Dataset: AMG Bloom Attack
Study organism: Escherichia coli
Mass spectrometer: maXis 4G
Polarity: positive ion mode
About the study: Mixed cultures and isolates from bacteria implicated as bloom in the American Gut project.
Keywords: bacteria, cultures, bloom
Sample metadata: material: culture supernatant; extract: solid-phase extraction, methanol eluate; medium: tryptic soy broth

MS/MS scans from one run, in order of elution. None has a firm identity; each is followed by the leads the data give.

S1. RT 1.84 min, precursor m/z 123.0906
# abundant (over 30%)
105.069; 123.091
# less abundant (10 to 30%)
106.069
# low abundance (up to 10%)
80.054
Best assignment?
Tentative composition C7H11N2+. A better scan would help confirm this.

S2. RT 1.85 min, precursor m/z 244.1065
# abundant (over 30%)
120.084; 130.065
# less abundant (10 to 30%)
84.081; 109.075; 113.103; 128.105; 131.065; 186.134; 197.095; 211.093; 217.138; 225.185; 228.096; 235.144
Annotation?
Tentative composition C13H14N3O2+. A better scan would help confirm this. Much of the strong signal is not assigned to this ion.

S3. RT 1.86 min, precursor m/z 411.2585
# abundant (over 30%)
213.121 [C10H17N2O3+]
# less abundant (10 to 30%)
116.067; 214.123
# low abundance (up to 10%)
110.066; 119.050; 121.092; 151.080; 171.145; 172.154; 199.141 [C10H19N2O2+]; 262.026; 298.171; 303.105; 343.165
Identity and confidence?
Likely CC(C)C(N)C(=O)NC(C(=O)N1CCCC1C(=O)N1CCCC1C(=O)O)C(C)C or a close isomer (C20H34N4O5, [M+H]+). Likely class: Polypeptides. Confidence 0.75.
Possible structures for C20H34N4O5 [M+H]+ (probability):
- CC(C)C(N)C(=O)NC(C(=O)N1CCCC1C(=O)N1CCCC1C(=O)O)C(C)C, p=0.75
- not listed, p=0.25

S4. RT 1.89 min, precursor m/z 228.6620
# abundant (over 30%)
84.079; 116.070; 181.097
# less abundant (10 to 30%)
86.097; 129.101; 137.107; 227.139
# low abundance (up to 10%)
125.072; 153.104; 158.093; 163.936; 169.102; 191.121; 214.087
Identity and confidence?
Unknown.

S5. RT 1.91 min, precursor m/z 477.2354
# abundant (over 30%)
229.152 [C11H21N2O3+]; 249.089; 360.685
# less abundant (10 to 30%)
125.068; 150.054 [C8H8NO2+]; 157.098 [C12H13+]; 168.064 [C8H10NO3+]; 214.055; 230.114; 251.082; 263.106 [C10H19N2O4S+]; 361.180; 413.233 [C19H33N4O6+ (CH4OS lost)]
# low abundance (up to 10%)
152.054 [C4H10NO5+]
Annotation?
C20H37N4O7S+; most likely C20H36N4O7S as [M+H]+. No structure assigned. Likely class: Polypeptides. A better scan would help confirm this. Confidence 0.85.
Possible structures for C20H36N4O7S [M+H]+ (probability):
- CCC(C)C(NC(=O)C1CCCN1C(=O)C(CCS(C)=O)NC(=O)C(N)C(C)O)C(=O)O (in silico), p=0.07
- CC(C)CC(NC(=O)C1CCCN1C(=O)C(CCS(C)=O)NC(=O)C(N)C(C)O)C(=O)O (in silico), p=0.03
- not listed, p=0.90

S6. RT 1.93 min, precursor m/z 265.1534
# abundant (over 30%)
166.085 [C9H12NO2+ (C5H9NO lost)]
# less abundant (10 to 30%)
84.080 [C5H10N+]; 86.097 [C5H12N+]; 120.079 [C8H10N+]; 147.110 [C6H15N2O2+]; 157.133 [C8H17N2O+]; 219.146 [C13H19N2O+ (CH2O2 lost)]; 244.170; 265.154 [C14H21N2O3+ (precursor)]
# low abundance (up to 10%)
116.066; 158.135; 206.082; 242.066; 263.137
Which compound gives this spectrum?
C14H21N2O3+; most likely C14H20N2O3 as [M+H]+. No structure assigned. A better scan would help confirm this. Confidence 0.76.
Possible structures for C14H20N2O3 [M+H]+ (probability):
- 2-(5-aminopentanoylamino)-3-phenylpropanoic acid, NCCCCC(=O)NC(Cc1ccccc1)C(=O)O, p=0.15
- not listed, p=0.85

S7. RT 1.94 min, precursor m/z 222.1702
# abundant (over 30%)
163.122 [C10H15N2+ (CH5N3 lost)]; 222.172 [C11H20N5+ (precursor)]
# less abundant (10 to 30%)
84.078; 121.073 [C7H9N2+]; 122.081
# low abundance (up to 10%)
82.035; 105.043 [C6H5N2+]; 114.039; 119.052; 120.064; 139.087; 163.079; 204.082; 205.138
Annotation?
C11H20N5+; most likely C11H19N5 as [M+H]+. No structure assigned. A better scan would help confirm this. Confidence 0.89.

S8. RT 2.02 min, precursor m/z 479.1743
# abundant (over 30%)
251.081
# less abundant (10 to 30%)
252.085; 253.079
# low abundance (up to 10%)
129.101; 136.075; 183.149 [C10H19N2O+]; 203.100; 211.145; 229.099; 229.155; 269.089; 269.115; 270.145; 284.159
Identity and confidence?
Tentative composition C20H32N4NaO4S2+. This ion alone may not settle the call. Confidence 0.76.

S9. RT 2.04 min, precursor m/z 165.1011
# abundant (over 30%)
122.083; 165.101 [C9H13N2O+ (precursor)]
# less abundant (10 to 30%)
84.958; 123.089 [C7H11N2+ (C2H2O lost)]
# low abundance (up to 10%)
82.065 [C5H8N+ (C4H5NO lost)]; 92.049 [C6H6N+ (C3H7NO lost)]; 95.059 [C5H7N2+ (C4H6O lost)]; 121.072; 125.072; 128.981; 139.112; 143.998; 147.087; 149.069 [C8H9N2O+ (CH4 lost)]
Identity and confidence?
C9H13N2O+; most likely C9H12N2O as [M+H]+. No structure assigned. Likely class: Diazines. Confidence 0.81.

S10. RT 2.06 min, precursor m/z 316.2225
# abundant (over 30%)
84.081 [C5H10N+]; 129.101 [C6H13N2O+]; 136.075 [C8H10NO+]; 199.117; 244.130; 244.164 [C11H22N3O3+ (C4H8O lost)]; 286.163
# less abundant (10 to 30%)
86.096 [C5H12N+]; 120.077; 130.049 [C5H8NO3+]; 147.074 [C5H11N2O3+]; 199.181; 227.110; 255.116
Identity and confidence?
C15H30N3O4+; most likely C15H29N3O4 as [M+H]+. No structure assigned. Confidence 0.84.

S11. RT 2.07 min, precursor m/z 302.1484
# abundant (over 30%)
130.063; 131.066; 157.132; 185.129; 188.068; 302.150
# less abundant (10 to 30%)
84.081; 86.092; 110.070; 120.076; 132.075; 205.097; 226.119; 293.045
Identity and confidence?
Tentative composition C16H20N3O3+. A better scan would help confirm this.

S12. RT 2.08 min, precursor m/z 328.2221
# abundant (over 30%)
86.095 [C5H12N+]; 116.070 [C5H10NO2+]; 185.164 [C10H21N2O+]; 213.159 [C11H21N2O2+]
# less abundant (10 to 30%)
110.069 [C5H8N3+]; 303.064
# low abundance (up to 10%)
82.067; 84.079 [C5H10N+]; 87.096; 130.083; 136.076 [C8H10NO+]; 152.085; 186.168; 229.153 [C11H21N2O3+ (C5H9NO lost)]
What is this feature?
Tentatively Ile-Val-Pro, CCC(C)C(N)C(=O)NC(C(=O)N1CCCC1C(=O)O)C(C)C or a related isomer (C16H29N3O4, [M+H]+). Likely class: Carboxylic acids and derivatives. Confidence 0.52.
Possible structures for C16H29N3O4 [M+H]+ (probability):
- Val-Leu-Pro, CC(C)CC(NC(=O)C(N)C(C)C)C(=O)N1CCCC1C(=O)O, p=0.29
- Val-Ile-Pro, CCC(C)C(NC(=O)C(N)C(C)C)C(=O)N1CCCC1C(=O)O, p=0.14
- Ile-Val-Pro, CCC(C)C(N)C(=O)NC(C(=O)N1CCCC1C(=O)O)C(C)C, p=0.06
- Leu-Val-Pro, CC(C)CC(N)C(=O)NC(C(=O)N1CCCC1C(=O)O)C(C)C, p=0.05
- not listed, p=0.46

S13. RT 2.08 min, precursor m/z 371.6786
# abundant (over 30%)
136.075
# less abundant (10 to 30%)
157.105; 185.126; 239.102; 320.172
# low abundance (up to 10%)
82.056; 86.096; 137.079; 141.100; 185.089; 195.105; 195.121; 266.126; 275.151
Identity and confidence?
Small ions: 86.096 C5H12N+.

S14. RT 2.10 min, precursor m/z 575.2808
# abundant (over 30%)
120.079 [C8H10N+]; 331.163; 428.215 [C23H30N3O5+]; 575.279 [C27H39N6O8+ (precursor)]
# less abundant (10 to 30%)
216.098; 217.084 [C13H13O3+]; 217.130; 226.118 [C10H16N3O3+]; 234.108 [C8H16N3O5+]; 245.128; 429.211 [C22H29N4O5+]
# low abundance (up to 10%)
126.054 [C6H8NO2+]; 129.103; 246.134
Best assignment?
Likely NC(=O)CCC(NC(=O)C1CCCN1C(=O)C1CCCN1C(=O)C(N)Cc1ccccc1)C(=O)NC(CO)C(=O)O or a close isomer (C27H38N6O8, [M+H]+). Likely class: Polypeptides. Confidence 0.73.
Possible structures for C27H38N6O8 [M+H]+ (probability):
- NC(=O)CCC(NC(=O)C1CCCN1C(=O)C1CCCN1C(=O)C(N)Cc1ccccc1)C(=O)NC(CO)C(=O)O, p=0.73
- not listed, p=0.27

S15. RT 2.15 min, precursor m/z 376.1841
# abundant (over 30%)
136.074 [C8H10NO+]; 233.128 [C13H17N2O2+]; 261.123 [C14H17N2O3+]
# less abundant (10 to 30%)
86.093; 116.070 [C5H10NO2+]; 279.132 [C14H19N2O4+ (C5H7NO lost)]
# low abundance (up to 10%)
84.081 [C5H10N+]; 111.070; 137.076; 171.150; 202.054; 234.129; 235.137; 259.141 [C15H19N2O2+]
Annotation?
Tentatively Pro-Tyr-Pro, O=C(NC(Cc1ccc(O)cc1)C(=O)N1CCCC1C(=O)O)C1CCCN1 or a related isomer (C19H25N3O5, [M+H]+). Confidence 0.70.
Possible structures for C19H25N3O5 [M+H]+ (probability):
- Pro-Tyr-Pro, O=C(NC(Cc1ccc(O)cc1)C(=O)N1CCCC1C(=O)O)C1CCCN1, p=0.70
- not listed, p=0.30

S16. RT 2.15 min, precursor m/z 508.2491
# abundant (over 30%)
508.249 [C22H34N7O7+ (precursor)]
# less abundant (10 to 30%)
110.070 [C5H8N3+]; 227.112; 419.201 [C19H27N6O5+ (C3H7NO2 lost)]
# low abundance (up to 10%)
83.059 [C4H7N2+]; 86.096 [C5H12N+]; 111.072; 169.097 [C8H13N2O2+]; 228.114; 391.205 [C18H27N6O4+]; 392.212; 420.207; 437.205; 490.241 [C22H32N7O6+ (H2O lost)]
Identity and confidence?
C22H34N7O7+; most likely C22H33N7O7 as [M+H]+. No structure assigned. Likely class: Polypeptides. Confidence 0.89.
Possible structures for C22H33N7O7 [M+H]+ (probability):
- CC(C)CC(NC(=O)CNC(=O)C1CCC(=O)N1)C(=O)NC(Cc1cnc[nH]1)C(=O)NC(C)C(=O)O (in silico), p=0.12
- CCC(C)C(NC(=O)CNC(=O)C1CCC(=O)N1)C(=O)NC(Cc1cnc[nH]1)C(=O)NC(C)C(=O)O (in silico), p=0.07
- not listed, p=0.81

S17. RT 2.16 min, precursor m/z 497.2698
# abundant (over 30%)
230.112 [C9H16N3O4+]
# less abundant (10 to 30%)
127.086 [C6H11N2O+]; 155.081 [C7H11N2O2+]; 231.116; 497.270 [C22H37N6O7+ (precursor)]
# low abundance (up to 10%)
110.070 [C5H8N3+]; 133.061; 136.073; 209.094; 211.141; 213.085; 240.171; 308.174; 397.168
What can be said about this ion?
Tentatively CCC(C)C(NC(=O)C1CCCN1C(=O)CN)C(=O)N1CCCC1C(=O)NC(CC(N)=O)C(=O)O or a related isomer (C22H36N6O7, [M+H]+). Likely class: Polypeptides. Confidence 0.52.
Possible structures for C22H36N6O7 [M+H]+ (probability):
- CCC(C)C(NC(=O)C1CCCN1C(=O)CN)C(=O)N1CCCC1C(=O)NC(CC(N)=O)C(=O)O, p=0.30
- CC(C)CC(NC(=O)C1CCCN1C(=O)CN)C(=O)N1CCCC1C(=O)NC(CC(N)=O)C(=O)O (in silico), p=0.10
- not listed, p=0.60

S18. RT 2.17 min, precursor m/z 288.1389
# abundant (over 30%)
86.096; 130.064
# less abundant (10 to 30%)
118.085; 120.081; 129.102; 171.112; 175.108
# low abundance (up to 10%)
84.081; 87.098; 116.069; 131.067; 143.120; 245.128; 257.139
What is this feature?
Small ions: 118.085 C5H12NO2+, 116.069 C5H10NO2+, 86.096 C5H12N+. Often a marker: 86.096 (leucine or isoleucine immonium); isomers are possible.

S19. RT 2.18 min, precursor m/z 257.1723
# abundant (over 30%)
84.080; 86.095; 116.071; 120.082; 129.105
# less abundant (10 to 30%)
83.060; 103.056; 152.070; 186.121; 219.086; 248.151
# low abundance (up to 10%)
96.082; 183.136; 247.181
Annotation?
Small ions: 86.095 C5H12N+, 84.080 C5H10N+. Often a marker: 86.095 (leucine or isoleucine immonium), 84.080 (lysine or pipecolate immonium); isomers are possible.

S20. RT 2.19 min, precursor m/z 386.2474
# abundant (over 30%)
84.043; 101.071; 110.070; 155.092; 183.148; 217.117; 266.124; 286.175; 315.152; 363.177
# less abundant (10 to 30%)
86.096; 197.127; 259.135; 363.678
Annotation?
Small ions: 101.071 C4H9N2O+, 86.096 C5H12N+. Often a marker: 86.096 (leucine or isoleucine immonium); isomers are possible.

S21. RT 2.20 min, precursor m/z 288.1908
# abundant (over 30%)
86.096 [C5H12N+]
# less abundant (10 to 30%)
171.112 [C8H15N2O2+]; 175.107 [C7H15N2O3+]
# low abundance (up to 10%)
87.099; 118.085 [C5H12NO2+]; 129.101 [C6H13N2O+]; 130.063; 143.117 [C7H15N2O+]; 288.191 [C13H26N3O4+ (precursor)]
Which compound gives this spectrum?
Tentatively Ile-Gly-Val, CCC(C)C(N)C(=O)NCC(=O)NC(C(=O)O)C(C)C or a related isomer (C13H25N3O4, [M+H]+). Likely class: Polypeptides. Confidence 0.56.
Possible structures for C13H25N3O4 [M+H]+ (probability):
- Ile-Gly-Val, CCC(C)C(N)C(=O)NCC(=O)NC(C(=O)O)C(C)C, p=0.56
- Leu-Gly-Val, CC(C)CC(N)C(=O)NCC(=O)NC(C(=O)O)C(C)C, p=0.06
- not listed, p=0.38

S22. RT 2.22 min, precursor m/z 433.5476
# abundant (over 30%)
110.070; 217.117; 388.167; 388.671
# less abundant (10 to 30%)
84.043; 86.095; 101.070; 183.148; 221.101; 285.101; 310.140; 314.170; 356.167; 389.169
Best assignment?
Small ions: 101.070 C4H9N2O+, 86.095 C5H12N+. Often a marker: 86.095 (leucine or isoleucine immonium); isomers are possible.

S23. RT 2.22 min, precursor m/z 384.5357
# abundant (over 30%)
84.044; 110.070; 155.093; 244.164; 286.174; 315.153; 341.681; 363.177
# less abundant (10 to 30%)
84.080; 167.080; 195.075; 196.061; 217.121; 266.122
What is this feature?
Small ions: 84.080 C5H10N+, 84.044 C4H6NO+. Often a marker: 84.080 (lysine or pipecolate immonium), 84.044 (glutamate or glutamine fragment); isomers are possible.

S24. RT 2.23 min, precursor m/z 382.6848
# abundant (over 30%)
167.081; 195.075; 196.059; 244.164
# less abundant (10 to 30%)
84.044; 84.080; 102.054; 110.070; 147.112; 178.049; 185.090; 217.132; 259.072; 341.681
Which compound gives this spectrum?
Small ions: 102.054 C4H8NO2+, 84.080 C5H10N+. Often a marker: 84.080 (lysine or pipecolate immonium); isomers are possible.

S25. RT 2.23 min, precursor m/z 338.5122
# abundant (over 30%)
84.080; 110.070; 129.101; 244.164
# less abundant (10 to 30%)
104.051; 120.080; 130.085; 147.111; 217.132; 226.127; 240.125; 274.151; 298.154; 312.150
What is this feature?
Small ions: 120.080 C8H10N+, 84.080 C5H10N+. Often a marker: 120.080 (phenylalanine immonium), 84.080 (lysine or pipecolate immonium); isomers are possible.

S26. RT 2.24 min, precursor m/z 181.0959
# abundant (over 30%)
181.096 [C9H13N2O2+ (precursor)]
# less abundant (10 to 30%)
125.069 [C6H9N2O+ (C3H4O lost)]
# low abundance (up to 10%)
84.044 [C4H6NO+ (C5H7NO lost)]; 126.071; 137.038; 139.050 [C6H7N2O2+ (C3H6 lost)]; 146.028; 149.070 [C8H9N2O+ (CH4O lost)]; 153.099; 159.964; 160.024; 162.091; 164.073; 164.089
Annotation?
Composition C9H13N2O2+; not identified further. A better scan would help confirm this. Confidence 0.98.

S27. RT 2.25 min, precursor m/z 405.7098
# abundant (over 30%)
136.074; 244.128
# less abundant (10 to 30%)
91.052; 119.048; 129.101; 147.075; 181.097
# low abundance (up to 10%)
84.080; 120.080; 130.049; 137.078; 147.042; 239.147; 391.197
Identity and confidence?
Small ions: 120.080 C8H10N+, 84.080 C5H10N+.

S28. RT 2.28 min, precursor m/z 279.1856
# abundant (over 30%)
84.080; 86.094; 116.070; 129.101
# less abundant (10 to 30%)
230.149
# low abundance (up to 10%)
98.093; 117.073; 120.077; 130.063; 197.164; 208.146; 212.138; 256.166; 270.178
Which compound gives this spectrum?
Small ions: 116.070 C5H10NO2+, 86.094 C5H12N+, 84.080 C5H10N+. Often a marker: 86.094 (leucine or isoleucine immonium), 84.080 (lysine or pipecolate immonium); isomers are possible.

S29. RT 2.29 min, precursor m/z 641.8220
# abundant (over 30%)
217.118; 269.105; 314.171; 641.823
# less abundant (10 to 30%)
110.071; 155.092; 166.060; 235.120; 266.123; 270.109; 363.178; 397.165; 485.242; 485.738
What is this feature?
Not annotated.
